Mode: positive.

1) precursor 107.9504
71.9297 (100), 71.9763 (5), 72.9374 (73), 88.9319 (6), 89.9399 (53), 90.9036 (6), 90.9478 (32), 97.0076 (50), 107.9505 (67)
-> Reads as inorganic or metal-containing ion. Elutes at 12.5 min.

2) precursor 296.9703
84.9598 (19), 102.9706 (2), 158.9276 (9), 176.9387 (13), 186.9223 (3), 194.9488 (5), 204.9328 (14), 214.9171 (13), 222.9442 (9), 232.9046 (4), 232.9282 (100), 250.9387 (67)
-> Reads as inorganic or metal-containing ion. Elutes at 12.1 min.

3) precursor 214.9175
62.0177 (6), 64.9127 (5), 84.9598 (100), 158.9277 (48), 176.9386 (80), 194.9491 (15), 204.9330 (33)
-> Reads as inorganic or metal-containing ion. Elutes at 12.5 min.

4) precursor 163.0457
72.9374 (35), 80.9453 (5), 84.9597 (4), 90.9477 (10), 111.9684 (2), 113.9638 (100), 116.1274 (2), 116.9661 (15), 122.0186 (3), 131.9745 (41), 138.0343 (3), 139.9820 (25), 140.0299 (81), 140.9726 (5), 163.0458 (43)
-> Reads as inorganic or metal-containing ion. Elutes at 12.2 min.

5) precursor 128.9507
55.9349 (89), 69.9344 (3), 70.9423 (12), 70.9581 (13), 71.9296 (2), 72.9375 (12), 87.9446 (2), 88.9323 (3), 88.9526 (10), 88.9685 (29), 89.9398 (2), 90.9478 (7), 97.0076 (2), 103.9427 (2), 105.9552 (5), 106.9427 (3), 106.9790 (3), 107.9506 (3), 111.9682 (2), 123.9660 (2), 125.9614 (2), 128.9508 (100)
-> Reads as inorganic or metal-containing ion. Elutes at 12.4 min.

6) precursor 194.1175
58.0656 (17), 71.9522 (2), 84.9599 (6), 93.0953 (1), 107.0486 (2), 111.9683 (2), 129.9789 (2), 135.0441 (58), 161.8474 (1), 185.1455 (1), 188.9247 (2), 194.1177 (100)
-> Tentatively (4-carboxyphenyl)methyl-trimethylazanium, C[N+](C)(C)Cc1ccc(C(=O)O)cc1 (C11H16NO2, [M]+). Elutes at 12.3 min.
Possible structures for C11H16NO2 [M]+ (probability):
(4-carboxyphenyl)methyl-trimethylazanium, C[N+](C)(C)Cc1ccc(C(=O)O)cc1, p=0.57
(3-carboxyphenyl)methyl-trimethylazanium, C[N+](C)(C)Cc1cccc(C(=O)O)c1, p=0.06
something else, p=0.37
Peak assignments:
m/z 58.0656 C3H8N+
m/z 135.0441 C8H7O2+ (C3H9N lost)
m/z 194.1177 C11H16NO2+ precursor

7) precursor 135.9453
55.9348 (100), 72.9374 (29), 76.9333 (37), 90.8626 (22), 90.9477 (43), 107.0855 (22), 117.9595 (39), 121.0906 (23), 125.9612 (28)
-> Reads as inorganic or metal-containing ion. Elutes at 12.3 min.

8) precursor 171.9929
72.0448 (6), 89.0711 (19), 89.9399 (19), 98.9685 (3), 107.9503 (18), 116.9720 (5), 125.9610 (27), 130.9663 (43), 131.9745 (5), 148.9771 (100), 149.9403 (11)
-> Reads as inorganic or metal-containing ion. Elutes at 12.5 min.

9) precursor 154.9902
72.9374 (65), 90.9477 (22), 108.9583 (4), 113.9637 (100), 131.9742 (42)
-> Reads as inorganic or metal-containing ion. Elutes at 12.2 min.

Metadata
Species: Mus musculus
Acquired on: Q Exactive
Sample: setting: chronic disruption of rhythms; method: C18 reverse phase, positive mode, Q Exactive; latitude and longitude as deposited: 40.10 N, 107.25 W; time: day -1; social defeat: SD; material: feces; treatment: vehicle (borate-buffered saline); strain: C57BL/6N
Project: ONR Primary - Stool
Accession: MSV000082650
